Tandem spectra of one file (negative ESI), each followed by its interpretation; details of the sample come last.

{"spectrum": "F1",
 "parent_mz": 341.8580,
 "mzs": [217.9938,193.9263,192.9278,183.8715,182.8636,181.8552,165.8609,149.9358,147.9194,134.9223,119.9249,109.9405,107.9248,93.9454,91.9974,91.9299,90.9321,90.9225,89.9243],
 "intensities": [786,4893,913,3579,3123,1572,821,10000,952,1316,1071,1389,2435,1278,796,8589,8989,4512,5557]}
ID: Likely inorganic or metal-containing ion. Estimated probability 0.80. Observed at 6.3 min. CE 40.

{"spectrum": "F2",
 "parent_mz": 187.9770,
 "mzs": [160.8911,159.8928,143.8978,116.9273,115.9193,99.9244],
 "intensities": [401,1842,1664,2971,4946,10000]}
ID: Likely inorganic or metal-containing ion. Estimated probability 0.80. Observed at 6.4 min. CE 40.

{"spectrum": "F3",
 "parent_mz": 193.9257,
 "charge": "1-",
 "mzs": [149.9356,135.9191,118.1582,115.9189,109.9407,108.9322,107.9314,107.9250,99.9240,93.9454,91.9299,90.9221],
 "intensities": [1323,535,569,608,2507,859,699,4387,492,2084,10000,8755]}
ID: Likely inorganic or metal-containing ion. Estimated probability 0.80. Observed at 6.7 min. CE 40.

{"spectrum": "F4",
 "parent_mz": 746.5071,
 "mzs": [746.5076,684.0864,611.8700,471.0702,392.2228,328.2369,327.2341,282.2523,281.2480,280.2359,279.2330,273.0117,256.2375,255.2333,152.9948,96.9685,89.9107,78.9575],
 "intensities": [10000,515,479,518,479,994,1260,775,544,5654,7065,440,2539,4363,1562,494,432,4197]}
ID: Tentative composition C43H71NO7P-. What was isolated is the M+2 isotope of that ion. Observed at 6.3 min. CE 40.

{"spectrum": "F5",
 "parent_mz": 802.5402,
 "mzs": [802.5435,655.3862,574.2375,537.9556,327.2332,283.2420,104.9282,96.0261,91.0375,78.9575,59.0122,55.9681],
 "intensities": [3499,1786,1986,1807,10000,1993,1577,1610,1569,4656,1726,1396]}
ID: Tentative composition C46H77NO8P-. Much of the strong signal is not assigned to this ion. Observed at 6.4 min. CE 40.

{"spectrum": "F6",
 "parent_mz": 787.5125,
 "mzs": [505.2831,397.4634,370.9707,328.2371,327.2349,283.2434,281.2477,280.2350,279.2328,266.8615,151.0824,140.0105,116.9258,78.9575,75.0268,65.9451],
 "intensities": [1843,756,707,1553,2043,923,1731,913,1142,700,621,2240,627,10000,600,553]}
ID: Composition C45H73NO8P-; not identified further. What was isolated is the M+1 isotope of that ion. Observed at 6.4 min. CE 40.

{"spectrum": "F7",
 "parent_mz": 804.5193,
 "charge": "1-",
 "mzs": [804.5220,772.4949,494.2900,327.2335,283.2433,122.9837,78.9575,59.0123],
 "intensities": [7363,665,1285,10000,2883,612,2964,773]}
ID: [M-H]- of C45H76NO9P; a weak lead is CCC=CCC=CCC=CCC=CCC=CCC=CCCC(=O)OC(COC(=O)CCCCCCCCCCCCCCC)COP(=O)(O)OCC(N)C(C)=O or something close to it. Estimated probability 0.51. Observed at 6.4 min. CE 40.
Chance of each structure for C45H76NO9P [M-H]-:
CCC=CCC=CCC=CCC=CCC=CCC=CCCC(=O)OC(COC(=O)CCCCCCCCCCCCCCC)COP(=O)(O)OCC(N)C(C)=O, p=0.14
CCC=CCC=CCC=CCC=CCC=CCC=CCCC(=O)OCC(COP(=O)(O)OCCNC(=O)CCCCCCCCCCCCCCC)OC(C)=O, p=0.10
other, p=0.76
Peak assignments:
283.2433: C21H31-
327.2335: C22H31O2-
494.2900: C30H40NO5-
804.5220: C45H75NO9P- precursor

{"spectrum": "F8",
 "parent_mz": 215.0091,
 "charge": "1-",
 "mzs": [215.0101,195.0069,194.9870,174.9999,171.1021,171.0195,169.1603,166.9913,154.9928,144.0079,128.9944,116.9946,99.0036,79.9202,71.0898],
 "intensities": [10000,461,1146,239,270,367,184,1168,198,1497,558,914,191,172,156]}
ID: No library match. No formula scored well. Losses from the precursor: CO2 to 171.0195. Observed at 6.8 min. CE 40.

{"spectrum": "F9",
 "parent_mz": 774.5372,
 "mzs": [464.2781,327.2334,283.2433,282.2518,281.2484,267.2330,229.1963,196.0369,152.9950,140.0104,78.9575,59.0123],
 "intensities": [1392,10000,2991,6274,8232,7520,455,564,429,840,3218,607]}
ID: Tentative composition C42H78O10P-. The spectrum may be mixed. Observed at 6.3 min. CE 40.

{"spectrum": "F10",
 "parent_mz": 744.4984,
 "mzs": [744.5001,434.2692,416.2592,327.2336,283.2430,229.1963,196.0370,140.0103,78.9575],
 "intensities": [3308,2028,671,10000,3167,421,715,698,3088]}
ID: A weak lead: PE O-38:8, C43H72NO7P, [M-H]-. Estimated probability 0.54. Observed at 6.4 min. CE 40.
Peak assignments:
196.0370: C5H11NO5P-
229.1963: C17H25-
283.2430: C21H31-
327.2336: C22H31O2-
434.2692: C28H36NO3-
744.5001: C43H71NO7P- precursor

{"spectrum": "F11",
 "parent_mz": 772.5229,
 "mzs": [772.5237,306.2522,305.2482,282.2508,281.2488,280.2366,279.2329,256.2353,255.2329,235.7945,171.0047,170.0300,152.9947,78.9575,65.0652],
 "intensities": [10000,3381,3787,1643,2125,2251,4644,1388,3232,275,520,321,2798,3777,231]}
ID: Probably PE O-40:9, C45H74NO7P, as [M-H]-. What was isolated is the M+2 isotope of that ion. Estimated probability 0.84. Observed at 6.3 min. CE 40.

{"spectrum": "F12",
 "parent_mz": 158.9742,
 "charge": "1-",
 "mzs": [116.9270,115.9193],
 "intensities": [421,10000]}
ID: Likely inorganic or metal-containing ion. Estimated probability 0.80. Observed at 6.7 min. CE 40.

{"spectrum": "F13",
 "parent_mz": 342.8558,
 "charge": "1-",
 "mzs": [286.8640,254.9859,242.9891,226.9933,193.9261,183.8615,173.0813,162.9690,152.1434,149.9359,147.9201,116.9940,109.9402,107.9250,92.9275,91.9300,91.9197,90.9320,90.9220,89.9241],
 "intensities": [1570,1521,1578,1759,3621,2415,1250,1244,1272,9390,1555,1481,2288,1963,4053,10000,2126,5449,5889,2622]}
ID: Likely inorganic or metal-containing ion. Estimated probability 0.80. Observed at 6.8 min. CE 40.

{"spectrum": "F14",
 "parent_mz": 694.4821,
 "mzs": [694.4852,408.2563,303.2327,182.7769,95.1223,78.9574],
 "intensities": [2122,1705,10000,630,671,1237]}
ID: Likely formula C39H70NO7P ([M-H]-, ion C39H69NO7P-). Class: Glycerophospholipids. This scan alone may not settle the call. Estimated probability 0.92. Observed at 6.4 min. CE 40.
Peak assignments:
303.2327: C20H31O2-
694.4852: C39H69NO7P- precursor

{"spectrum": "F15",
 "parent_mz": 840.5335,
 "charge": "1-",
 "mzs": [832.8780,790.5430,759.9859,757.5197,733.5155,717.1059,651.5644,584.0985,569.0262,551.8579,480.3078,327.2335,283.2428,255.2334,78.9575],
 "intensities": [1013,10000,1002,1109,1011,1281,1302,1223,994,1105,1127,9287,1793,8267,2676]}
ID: Tentative composition C46H80ClNO8P-. Estimated probability 0.65. Observed at 6.4 min. CE 40.
Peak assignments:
255.2334: C16H31O2-
283.2428: C21H31-
327.2335: C22H31O2-
480.3078: C23H47NO7P-
757.5197: C42H77ClNO6P-•

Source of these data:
Organism or sample type: Mus musculus
Mass spectrometer: Thermo Q Exactive Plus Orbitrap
Preparation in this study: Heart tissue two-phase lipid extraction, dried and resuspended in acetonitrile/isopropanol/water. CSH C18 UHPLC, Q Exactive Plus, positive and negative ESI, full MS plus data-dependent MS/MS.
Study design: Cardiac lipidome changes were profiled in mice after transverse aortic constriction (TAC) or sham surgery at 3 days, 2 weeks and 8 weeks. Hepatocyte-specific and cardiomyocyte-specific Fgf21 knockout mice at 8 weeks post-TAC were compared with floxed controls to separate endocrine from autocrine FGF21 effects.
Sample metadata: genotype: Fgf21 floxed control (wild type); time: 3 days post-surgery; method: negative ion mode, reversed phase C18; material: heart; treatment: transverse aortic constriction
Title: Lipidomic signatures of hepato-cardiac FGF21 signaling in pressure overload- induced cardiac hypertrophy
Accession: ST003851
